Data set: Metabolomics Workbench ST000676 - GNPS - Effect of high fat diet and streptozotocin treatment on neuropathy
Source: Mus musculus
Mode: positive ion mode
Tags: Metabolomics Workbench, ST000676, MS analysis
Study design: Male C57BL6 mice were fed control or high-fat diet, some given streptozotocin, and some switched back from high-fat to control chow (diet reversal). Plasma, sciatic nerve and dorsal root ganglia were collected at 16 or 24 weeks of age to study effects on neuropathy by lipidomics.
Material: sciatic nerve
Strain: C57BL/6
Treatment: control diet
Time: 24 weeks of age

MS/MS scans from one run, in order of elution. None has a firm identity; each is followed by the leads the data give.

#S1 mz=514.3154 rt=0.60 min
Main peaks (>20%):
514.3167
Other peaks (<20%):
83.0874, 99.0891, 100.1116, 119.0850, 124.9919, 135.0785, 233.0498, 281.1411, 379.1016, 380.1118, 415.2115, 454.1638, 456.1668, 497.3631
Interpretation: By mass alone: 119.0850 C9H11+, 100.1116 C6H14N+. Formula: undetermined. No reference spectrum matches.

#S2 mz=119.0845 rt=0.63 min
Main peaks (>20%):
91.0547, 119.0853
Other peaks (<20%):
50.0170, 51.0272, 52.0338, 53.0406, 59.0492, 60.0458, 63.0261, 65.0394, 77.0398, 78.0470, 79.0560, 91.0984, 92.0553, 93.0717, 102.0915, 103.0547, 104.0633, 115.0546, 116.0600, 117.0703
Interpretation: By mass alone: 117.0703 C9H9+, 103.0547 C8H7+, 91.0547 C7H7+. Often a marker: 91.0547 (benzyl or tropylium); isomers are possible. Formula: undetermined. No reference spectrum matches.

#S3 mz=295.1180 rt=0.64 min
Main peaks (>20%):
133.0643 [C9H9O+], 277.2144, 295.1180 [precursor]
Other peaks (<20%):
55.0191, 69.0319, 79.0572, 85.0278, 97.0289 [C5H5O2+], 105.0720, 107.0873, 109.0643, 123.0781, 127.0398, 133.1013, 149.0210, 151.0758 [C9H11O2+], 247.0957, 249.2212, 259.0837, 277.1067 [C15H17O5+ loss of H2O], 277.1179, 278.1971
Interpretation: The ion is C15H19O6+. This scan alone may not settle the call.

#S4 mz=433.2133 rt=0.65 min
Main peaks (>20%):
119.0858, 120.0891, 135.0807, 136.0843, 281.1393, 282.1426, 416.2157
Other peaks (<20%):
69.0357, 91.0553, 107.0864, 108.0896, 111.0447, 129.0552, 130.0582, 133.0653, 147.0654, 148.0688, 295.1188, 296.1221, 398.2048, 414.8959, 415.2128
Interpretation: By mass alone: 135.0807 C9H11O+, 119.0858 C9H11+. Formula: undetermined. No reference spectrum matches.

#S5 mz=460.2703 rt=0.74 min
Main peaks (>20%):
119.0854 [C9H11+], 135.0800 [C9H11O+], 415.2115 [C24H31O6+ loss of C2H7N], 460.2688 [precursor]
Other peaks (<20%):
69.0346, 107.0856, 111.0447, 117.0695, 129.0533, 133.0644, 147.0651, 277.1079, 281.1376 [C15H21O5+], 295.1159 [C15H19O6+], 397.2018, 443.2057
Interpretation: Tentative composition C26H38NO6+.

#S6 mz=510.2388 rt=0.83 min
Main peaks (>20%):
331.1315, 395.0995 [C15H25O8P2+], 451.1653 [C19H33O8P2+ loss of C3H9N], 493.2104 [C22H39O8P2+ loss of NH3], 510.2394 [precursor]
Other peaks (<20%):
165.0335, 175.0172, 275.0684, 321.0267, 339.0407, 377.0888, 387.1930, 433.1530 [C19H31O7P2+ loss of C3H11NO], 437.1987
Interpretation: Tentative composition C22H42NO8P2+. This scan alone may not settle the call.

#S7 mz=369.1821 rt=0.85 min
Main peaks (>20%):
313.1191 [C17H17N2O4+ loss of C4H8], 369.1794 [precursor]
Other peaks (<20%):
55.0576, 83.0493 [C5H7O+], 133.0605, 173.0937, 175.0127, 227.0462, 257.0571, 312.1265, 351.3347, 352.2764
Interpretation: Tentative composition C21H25N2O4+.

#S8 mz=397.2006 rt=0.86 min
Main peaks (>20%):
119.0849 [C9H11+], 397.1975 [precursor]
Other peaks (<20%):
85.0293, 91.0540, 107.0858, 111.0412, 117.0710, 129.0529, 133.0629, 133.0999, 135.0784, 145.1000, 157.1002, 159.1141, 181.1002, 199.1137, 207.0992, 217.1218, 247.1311, 261.1149, 263.1286, 337.2017
Interpretation: The ion is C24H29O5+.
Ranked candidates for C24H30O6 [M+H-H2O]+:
- Dimethyldibenzylidene sorbitol, Cc1ccc(C2OC3COC(c4ccc(C)c(C)c4)OC3C(C(O)CO)O2)cc1C, p=21%
- Cc1ccc(C)c(C2OC3COC(c4cc(C)ccc4C)OC3C(C(O)CO)O2)c1, p=4%
- not listed, p=75%

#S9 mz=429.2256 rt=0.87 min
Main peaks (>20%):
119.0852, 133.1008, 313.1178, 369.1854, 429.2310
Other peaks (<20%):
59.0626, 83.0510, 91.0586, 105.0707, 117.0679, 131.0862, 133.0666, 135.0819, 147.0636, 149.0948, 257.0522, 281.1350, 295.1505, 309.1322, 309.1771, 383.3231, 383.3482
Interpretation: By mass alone: 133.1008 C10H13+, 119.0852 C9H11+. Formula: undetermined. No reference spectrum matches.

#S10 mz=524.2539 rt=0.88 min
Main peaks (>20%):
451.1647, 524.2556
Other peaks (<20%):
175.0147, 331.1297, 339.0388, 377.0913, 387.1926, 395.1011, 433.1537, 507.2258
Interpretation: Formula: undetermined. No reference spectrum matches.

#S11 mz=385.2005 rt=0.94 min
Main peaks (>20%):
133.0646 [C9H9O+], 251.1276 [C14H19O4+]
Other peaks (<20%):
59.0634, 83.0519, 101.0596, 105.0711, 135.0791, 156.0943, 235.1337, 367.1902, 367.2994, 385.1989 [precursor]
Interpretation: Likely formula C23H28O5 ([M+H]+, ion C23H29O5+).

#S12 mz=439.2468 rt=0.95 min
Main peaks (>20%):
119.0853 [C9H11+], 261.1120 [C15H17O4+]
Other peaks (<20%):
83.0485, 111.0431 [C6H7O2+], 113.0629, 129.0555, 133.0668, 229.1217, 305.1322, 305.1771
Interpretation: Tentative composition C27H35O5+.

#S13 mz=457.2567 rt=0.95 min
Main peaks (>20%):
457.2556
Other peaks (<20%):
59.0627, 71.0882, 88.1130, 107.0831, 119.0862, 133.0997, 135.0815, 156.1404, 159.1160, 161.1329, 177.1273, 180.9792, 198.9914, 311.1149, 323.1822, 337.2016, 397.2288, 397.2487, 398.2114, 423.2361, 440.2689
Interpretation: By mass alone: 161.1329 C12H17+, 159.1160 C12H15+. Formula: undetermined. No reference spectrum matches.

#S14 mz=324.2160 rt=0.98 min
Main peaks (>20%):
149.0228 [C8H5O3+], 205.0853, 279.1579 [C16H23O4+ loss of C2H7N], 324.2169 [precursor]
Other peaks (<20%):
59.0561, 145.1040, 149.0540, 157.1018, 215.1452, 217.1196, 230.2462, 243.1447, 279.0971, 289.1606, 289.1742, 289.2150, 306.2339, 306.2586, 307.1398, 307.1797, 307.2039, 307.2697
Interpretation: Tentative composition C18H30NO4+. This scan alone may not settle the call.

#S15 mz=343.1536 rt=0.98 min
Main peaks (>20%):
105.0329 [C7H5O+], 163.0741 [C10H11O2+]
Other peaks (<20%):
77.0403, 301.1453, 302.1447, 343.1554 [precursor]
Interpretation: Tentatively Di(propylene glycol) dibenzoate, CC(COCC(C)OC(=O)c1ccccc1)OC(=O)c1ccccc1 (C20H22O5, [M+H]+). Class: Benzene and substituted derivatives.
Ranked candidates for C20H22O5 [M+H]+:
- Di(propylene glycol) dibenzoate, CC(COCC(C)OC(=O)c1ccccc1)OC(=O)c1ccccc1, p=69%
- 2-(2-benzoyloxypropoxy)propyl benzoate, CC(COC(=O)c1ccccc1)OCC(C)OC(=O)c1ccccc1, p=9%
- 3-(3-benzoyloxypropoxy)propyl benzoate, O=C(OCCCOCCCOC(=O)c1ccccc1)c1ccccc1, p=8%
- 2-(1-benzoyloxypropan-2-yloxy)propyl benzoate, CC(COC(=O)c1ccccc1)OC(C)COC(=O)c1ccccc1, p=8%
- not listed, p=6%

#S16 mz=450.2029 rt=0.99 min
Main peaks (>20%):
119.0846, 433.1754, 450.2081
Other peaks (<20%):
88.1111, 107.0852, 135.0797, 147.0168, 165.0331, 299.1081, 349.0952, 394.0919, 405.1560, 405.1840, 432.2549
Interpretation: Losses from the precursor: NH3 to 433.1754. By mass alone: 119.0846 C9H11+. Ranked ion formulas (unconfirmed): C20H33N3NaO5S+, score 0.12. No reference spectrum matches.

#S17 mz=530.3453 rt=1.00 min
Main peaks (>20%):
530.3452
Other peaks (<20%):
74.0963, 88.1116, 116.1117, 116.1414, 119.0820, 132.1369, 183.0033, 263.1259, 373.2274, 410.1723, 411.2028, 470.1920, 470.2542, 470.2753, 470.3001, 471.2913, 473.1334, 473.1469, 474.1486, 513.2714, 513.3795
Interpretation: Tentative composition C29H49NNaO6+. This scan alone may not settle the call.

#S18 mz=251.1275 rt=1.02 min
Main peaks (>20%):
133.0638 [C9H9O+], 149.0228 [C8H5O3+], 251.1269 [precursor]
Other peaks (<20%):
59.0491, 59.0591, 77.0394, 103.0541, 105.0701 [C8H9+], 107.0775, 117.0903, 121.0262, 149.0545, 151.0726, 158.1109, 173.1322, 177.0553, 205.1164, 209.0824, 209.1436, 214.9403, 233.1192, 233.1889
Interpretation: Likely formula C14H18O4 ([M+H]+, ion C14H19O4+). Class: Benzene and substituted derivatives.

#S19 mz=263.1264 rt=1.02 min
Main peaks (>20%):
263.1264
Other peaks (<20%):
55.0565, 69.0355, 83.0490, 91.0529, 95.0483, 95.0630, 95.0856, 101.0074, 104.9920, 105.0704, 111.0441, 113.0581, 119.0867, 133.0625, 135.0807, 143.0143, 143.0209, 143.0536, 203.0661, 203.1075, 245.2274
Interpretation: Tentative composition C15H19O4+. This scan alone may not settle the call.

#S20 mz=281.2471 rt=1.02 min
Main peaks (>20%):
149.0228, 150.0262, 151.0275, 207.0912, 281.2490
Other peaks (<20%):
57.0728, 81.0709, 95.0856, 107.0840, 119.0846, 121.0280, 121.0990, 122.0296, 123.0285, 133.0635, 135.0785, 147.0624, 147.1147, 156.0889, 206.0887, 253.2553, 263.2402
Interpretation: Tentative composition C18H33O2+. May be an in-source fragment. Some main peaks are unassigned, so the spectrum may be mixed.

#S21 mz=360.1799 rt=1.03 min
Main peaks (>20%):
163.0745 [C10H11O2+], 343.1535 [C20H23O5+ loss of NH3]
Other peaks (<20%):
77.0391, 105.0328 [C7H5O+], 301.1455, 360.1822 [precursor]
Interpretation: Tentatively Di(propylene glycol) dibenzoate, CC(COCC(C)OC(=O)c1ccccc1)OC(=O)c1ccccc1 or a related isomer (C20H22O5, [M+NH4]+).
Ranked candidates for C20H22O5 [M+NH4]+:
- Di(propylene glycol) dibenzoate, CC(COCC(C)OC(=O)c1ccccc1)OC(=O)c1ccccc1, p=40%
- 3-(3-benzoyloxypropoxy)propyl benzoate, O=C(OCCCOCCCOC(=O)c1ccccc1)c1ccccc1, p=8%
- 2-(2-benzoyloxypropoxy)propyl benzoate, CC(COC(=O)c1ccccc1)OCC(C)OC(=O)c1ccccc1, p=4%
- 2-(1-benzoyloxypropan-2-yloxy)propyl benzoate, CC(COC(=O)c1ccccc1)OC(C)COC(=O)c1ccccc1, p=3%
- not listed, p=45%

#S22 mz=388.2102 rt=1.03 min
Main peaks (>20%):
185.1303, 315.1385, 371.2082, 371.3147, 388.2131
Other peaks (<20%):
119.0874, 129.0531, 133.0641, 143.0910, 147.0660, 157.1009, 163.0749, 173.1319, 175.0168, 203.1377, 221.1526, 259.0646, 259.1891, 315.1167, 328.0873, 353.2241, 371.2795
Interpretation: Losses from the precursor: C8H13NO5 to 185.1303. By mass alone: 173.1319 C13H17+, 157.1009 C12H13+. Formula: undetermined. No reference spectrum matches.
